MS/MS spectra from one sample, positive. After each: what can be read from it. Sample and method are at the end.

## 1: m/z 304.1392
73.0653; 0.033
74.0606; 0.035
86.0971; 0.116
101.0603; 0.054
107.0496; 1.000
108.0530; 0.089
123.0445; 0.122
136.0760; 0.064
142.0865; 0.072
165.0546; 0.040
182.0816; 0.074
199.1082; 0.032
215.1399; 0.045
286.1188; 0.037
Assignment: C13H22NO7+; most likely C13H18O7 as [M+NH4]+. No structure assigned. It comes off at 214 s.
Annotated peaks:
- 101.0603 C5H9O2+
- 107.0496 C7H7O+
- 123.0445 C7H7O2+
- 182.0816 C9H12NO3+
Candidates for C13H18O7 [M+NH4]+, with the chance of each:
- Salicin, OCc1ccccc1OC1OC(CO)C(O)C(O)C1O (0.12)
- something else (0.88)

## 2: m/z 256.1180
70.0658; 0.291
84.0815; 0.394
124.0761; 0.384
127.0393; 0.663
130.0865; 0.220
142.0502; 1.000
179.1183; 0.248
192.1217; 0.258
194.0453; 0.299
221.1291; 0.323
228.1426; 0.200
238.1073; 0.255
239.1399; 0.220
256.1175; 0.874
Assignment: C12H18NO5+; most likely C12H17NO5 as [M+H]+. No structure assigned. It comes off at 213 s.
Annotated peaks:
- 70.0658 C4H8N+
- 84.0815 C5H10N+
- 124.0761 C7H10NO+
- 127.0393 C6H7O3+
- 130.0865 C6H12NO2+
- 142.0502 C6H8NO3+
- 194.0453 C9H8NO4+
- 256.1175 C12H18NO5+ (precursor)
Candidates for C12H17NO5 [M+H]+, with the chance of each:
- CC1=CC(=O)C2(O1)C(=O)NC(O)(CC(C)C)C2O (0.19)
- Rubrobramide, CC(C)CC12NC(=O)C3(O)C(=O)CC(C)(OC13)O2 (0.13)
- something else (0.68)

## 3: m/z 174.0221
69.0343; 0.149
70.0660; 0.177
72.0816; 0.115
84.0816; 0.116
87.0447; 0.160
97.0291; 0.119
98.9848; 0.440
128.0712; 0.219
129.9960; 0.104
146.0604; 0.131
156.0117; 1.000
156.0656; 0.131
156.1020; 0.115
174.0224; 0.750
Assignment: Losses from the precursor: H2O to 156.0117. Fragments with one fitting formula: 97.0291 C5H5O2+, 87.0447 C4H7O2+. It comes off at 216 s.

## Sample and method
Organism: Cyrtopodium glutiniferum
MS platform: Q Exactive Plus
Study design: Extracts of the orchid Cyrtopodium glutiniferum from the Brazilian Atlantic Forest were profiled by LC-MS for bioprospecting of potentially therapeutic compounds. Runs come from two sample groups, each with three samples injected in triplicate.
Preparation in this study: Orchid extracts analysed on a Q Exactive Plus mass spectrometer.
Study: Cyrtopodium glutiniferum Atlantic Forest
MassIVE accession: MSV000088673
